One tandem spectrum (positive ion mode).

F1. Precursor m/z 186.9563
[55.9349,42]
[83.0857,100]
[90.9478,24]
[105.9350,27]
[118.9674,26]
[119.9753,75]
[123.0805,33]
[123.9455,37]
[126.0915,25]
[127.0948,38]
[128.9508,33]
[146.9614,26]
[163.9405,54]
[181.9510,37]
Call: Reads as inorganic or metal-containing ion. Estimated probability 0.80. Retention 8.2 min.

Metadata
Organism or sample type: Homo sapiens
Instrument: Q Exactive
Method: C18 positive ESI, Q Exactive
Material: urine
Clinical group: healthy
Extract: methanol
Data set: Amerindians UrbanizationGradient
